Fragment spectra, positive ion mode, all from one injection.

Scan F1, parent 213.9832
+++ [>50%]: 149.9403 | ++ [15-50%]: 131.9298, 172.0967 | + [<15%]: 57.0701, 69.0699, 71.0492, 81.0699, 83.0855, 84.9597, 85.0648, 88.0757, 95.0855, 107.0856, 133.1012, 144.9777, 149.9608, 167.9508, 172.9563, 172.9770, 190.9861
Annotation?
No formula scored well. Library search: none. Retention 1.3 min.

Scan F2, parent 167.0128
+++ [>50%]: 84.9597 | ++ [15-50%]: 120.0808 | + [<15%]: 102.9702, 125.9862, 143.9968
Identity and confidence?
Probably not a sample metabolite as such: calcium adduct ion, CaC5H7N2O2+. Estimated probability 0.86. Retention 1.3 min.

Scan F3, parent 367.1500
+++ [>50%]: 188.0706 [C11H10NO2+], 229.0972 [C13H13N2O2+], 349.1392 [C17H21N2O6+ (H2O lost)] | ++ [15-50%]: 130.0651 [C9H8N+], 132.0807 [C9H10N+], 144.0807 [C10H10N+], 146.0600 [C9H8NO+], 156.0808 [C11H10N+], 202.0866 [C12H12NO2+], 258.1124 [C15H16NO3+], 276.1232 [C15H18NO4+ (C2H5NO3 lost)], 331.1288 [C17H19N2O5+ (2 H2O lost)], 332.1121 [C17H18NO6+ (H2O + NH3 lost)] | + [<15%]: 85.0284 [C4H5O2+], 131.0341 [C5H7O4+], 168.0806 [C12H10N+], 170.0598 [C11H8NO+], 183.0916 [C12H11N2+], 189.0744, 205.0968 [C11H13N2O2+], 218.0658 [C8H12NO6+], 230.0809 [C13H12NO3+], 230.1009, 240.1010 [C15H14NO2+], 247.1079 [C13H15N2O3+], 254.0814 [C15H12NO3+], 271.1084 [C15H15N2O3+ (C2H8O4 lost)], 296.0908 [C17H14NO4+ (H9NO3 lost)], 298.9363, 299.0095, 303.1341 [C16H19N2O4+ (CH2O2 + H2O lost)], 314.1017 [C17H16NO5+ (2 H2O + NH3 lost)], 327.0034, 333.1157, 350.1460, 367.1477 [C17H23N2O7+ precursor]
Annotation?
Likely 1-beta-D-Glucopyranosyl-L-tryptophan, NC(Cc1cn(C2OC(CO)C(O)C(O)C2O)c2ccccc12)C(=O)O or a close isomer (C17H22N2O7, [M+H]+). Estimated probability 0.85. Retention 1.3 min.
Structure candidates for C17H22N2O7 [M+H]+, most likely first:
  Tryptophan 2-C-mannoside, NC(Cc1c(C2OC(CO)C(O)C(O)C2O)[nH]c2ccccc12)C(=O)O 0.30
  1-beta-D-Glucopyranosyl-L-tryptophan, NC(Cc1cn(C2OC(CO)C(O)C(O)C2O)c2ccccc12)C(=O)O 0.22
  O=C(O)C1Cc2c([nH]c3ccccc23)C(C(O)C(O)C(O)C(O)CO)N1 0.03
  other 0.45

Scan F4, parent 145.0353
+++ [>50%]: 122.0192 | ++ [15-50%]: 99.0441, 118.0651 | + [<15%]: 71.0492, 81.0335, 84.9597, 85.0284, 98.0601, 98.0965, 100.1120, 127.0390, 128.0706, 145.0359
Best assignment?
By mass alone: 99.0441 C5H7O2+, 85.0284 C4H5O2+, 81.0335 C5H5O+, 71.0492 C4H7O+. No formula scored well. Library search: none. Retention 1.3 min.

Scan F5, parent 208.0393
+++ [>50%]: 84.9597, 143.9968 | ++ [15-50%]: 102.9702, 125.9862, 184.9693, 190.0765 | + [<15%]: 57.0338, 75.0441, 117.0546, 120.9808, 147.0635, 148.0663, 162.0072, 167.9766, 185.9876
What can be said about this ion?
By mass alone: 117.0546 C5H9O3+, 57.0338 C3H5O+. No formula scored well. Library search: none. Retention 1.3 min.

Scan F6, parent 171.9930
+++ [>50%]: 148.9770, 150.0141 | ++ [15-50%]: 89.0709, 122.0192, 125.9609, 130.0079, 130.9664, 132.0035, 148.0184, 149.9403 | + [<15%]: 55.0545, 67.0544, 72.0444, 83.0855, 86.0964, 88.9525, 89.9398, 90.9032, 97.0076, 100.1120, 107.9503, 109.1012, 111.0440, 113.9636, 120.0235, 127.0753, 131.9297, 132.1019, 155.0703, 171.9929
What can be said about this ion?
Likely inorganic or metal-containing ion. Estimated probability 0.80. Retention 1.3 min.

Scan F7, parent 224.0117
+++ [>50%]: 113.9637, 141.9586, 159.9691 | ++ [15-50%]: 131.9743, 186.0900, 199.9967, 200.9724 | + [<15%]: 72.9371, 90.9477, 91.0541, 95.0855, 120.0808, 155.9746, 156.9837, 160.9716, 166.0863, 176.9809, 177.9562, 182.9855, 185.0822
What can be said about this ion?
Likely inorganic or metal-containing ion. Estimated probability 0.80. Retention 1.3 min.

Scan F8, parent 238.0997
+++ [>50%]: 238.1003 [C13H17ClNO+ precursor] | ++ [15-50%]: 125.0153 [C7H6Cl+ chlorobenzyl], 179.0621 [C11H12Cl+ (C2H5NO lost)], 198.1124, 207.0572 [C12H12ClO+ (CH5N lost)], 220.0887 [C13H15ClN+ (H2O lost)] | + [<15%]: 57.0702 [C4H9+], 59.0494 [C3H7O+], 67.0544 [C5H7+], 69.0700 [C5H9+], 71.0855 [C5H11+], 81.0699 [C6H9+], 83.0856 [C6H11+], 87.0440, 89.0597, 93.0701 [C7H9+], 95.0854 [C7H11+], 97.1014 [C7H13+], 109.1011 [C8H13+], 113.9636, 121.1012 [C9H13+], 133.0862, 135.1166 [C10H15+], 146.0598 [C9H8NO+ (C4H9Cl lost)], 152.0261 [C8H7ClN+ (C5H10O lost)], 163.0306 [C10H8Cl+ (C3H9NO lost)], 172.9425, 180.0656, 189.0468 [C12H10Cl+ (CH7NO lost)], 195.9567, 197.9844, 208.0604, 213.9229, 213.9692, 219.2114, 221.0914
What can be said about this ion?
Likely Ketamine, CNC1(c2ccccc2Cl)CCCCC1=O (C13H16ClNO, [M+H]+). Likely class: Benzene and substituted derivatives. Estimated probability 0.81. Retention 1.3 min.
Structure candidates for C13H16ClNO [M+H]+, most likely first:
  Ketamine, CNC1(c2ccccc2Cl)CCCCC1=O 0.81
  1-(2-Chloro-N-methylbenzimidoyl)cyclopentanol, CN=C(c1ccccc1Cl)C1(O)CCCC1 0.05
  1-(2-chlorophenyl)-2-methyliminocyclohexan-1-ol, CN=C1CCCCC1(O)c1ccccc1Cl 0.04
  other 0.10

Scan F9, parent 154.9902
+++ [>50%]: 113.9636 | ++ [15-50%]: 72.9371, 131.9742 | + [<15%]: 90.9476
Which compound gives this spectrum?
Likely inorganic or metal-containing ion. Estimated probability 0.80. Retention 1.3 min.

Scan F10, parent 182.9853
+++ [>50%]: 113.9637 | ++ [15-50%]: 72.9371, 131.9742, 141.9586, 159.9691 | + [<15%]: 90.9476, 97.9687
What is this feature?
Likely inorganic or metal-containing ion. Estimated probability 0.80. Retention 1.3 min.

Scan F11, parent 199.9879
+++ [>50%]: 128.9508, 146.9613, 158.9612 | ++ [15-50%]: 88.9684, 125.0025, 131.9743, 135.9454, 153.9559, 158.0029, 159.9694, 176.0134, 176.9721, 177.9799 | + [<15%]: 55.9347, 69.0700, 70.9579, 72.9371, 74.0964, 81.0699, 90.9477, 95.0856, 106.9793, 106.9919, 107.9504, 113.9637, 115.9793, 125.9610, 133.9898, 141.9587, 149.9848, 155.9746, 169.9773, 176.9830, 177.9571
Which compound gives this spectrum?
Likely inorganic or metal-containing ion. Estimated probability 0.80. Retention 1.3 min.

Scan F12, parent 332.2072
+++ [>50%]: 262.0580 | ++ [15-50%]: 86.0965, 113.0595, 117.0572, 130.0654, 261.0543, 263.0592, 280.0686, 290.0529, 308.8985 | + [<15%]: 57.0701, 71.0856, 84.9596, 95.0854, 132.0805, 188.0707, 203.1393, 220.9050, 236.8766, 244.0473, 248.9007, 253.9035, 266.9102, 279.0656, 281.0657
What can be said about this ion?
Tentative composition C16H30NO6+. The call may need more than this one scan. Some main peaks are unassigned, so the spectrum may be mixed. Retention 1.4 min.

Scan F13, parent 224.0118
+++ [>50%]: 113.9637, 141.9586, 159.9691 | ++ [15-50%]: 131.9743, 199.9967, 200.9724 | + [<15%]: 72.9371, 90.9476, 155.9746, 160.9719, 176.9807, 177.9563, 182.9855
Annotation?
Likely inorganic or metal-containing ion. Estimated probability 0.80. Retention 1.4 min.

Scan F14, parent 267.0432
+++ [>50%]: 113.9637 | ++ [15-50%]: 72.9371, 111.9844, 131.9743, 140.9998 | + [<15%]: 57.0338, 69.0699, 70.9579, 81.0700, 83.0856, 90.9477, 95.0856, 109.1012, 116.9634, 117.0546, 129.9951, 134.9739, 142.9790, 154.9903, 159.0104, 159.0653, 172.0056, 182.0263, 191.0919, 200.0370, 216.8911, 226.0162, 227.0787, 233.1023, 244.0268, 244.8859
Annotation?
Probably not a sample metabolite as such: iron adduct ion, FeC10H15N2O3+. Estimated probability 0.90. Retention 1.4 min.

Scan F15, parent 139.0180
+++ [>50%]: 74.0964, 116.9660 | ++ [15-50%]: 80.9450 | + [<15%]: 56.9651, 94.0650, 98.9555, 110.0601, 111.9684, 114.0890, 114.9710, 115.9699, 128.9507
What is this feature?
No formula scored well. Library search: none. Retention 1.4 min.

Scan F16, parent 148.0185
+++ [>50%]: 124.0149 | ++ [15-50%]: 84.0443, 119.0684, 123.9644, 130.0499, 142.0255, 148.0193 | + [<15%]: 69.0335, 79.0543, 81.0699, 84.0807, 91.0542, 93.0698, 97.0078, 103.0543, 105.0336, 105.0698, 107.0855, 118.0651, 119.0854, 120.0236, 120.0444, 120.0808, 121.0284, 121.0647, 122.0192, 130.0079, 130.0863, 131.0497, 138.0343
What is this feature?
By mass alone: 69.0335 C4H5O+. No formula scored well. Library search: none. Retention 1.4 min.

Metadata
Species: Baboon
MS platform: Q Exactive
Study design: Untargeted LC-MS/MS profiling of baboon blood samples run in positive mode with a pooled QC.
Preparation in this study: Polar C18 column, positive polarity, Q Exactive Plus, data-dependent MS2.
This injection: method: Polar C18, positive polarity, Q Exactive Plus, ddMS2; material: blood
Study: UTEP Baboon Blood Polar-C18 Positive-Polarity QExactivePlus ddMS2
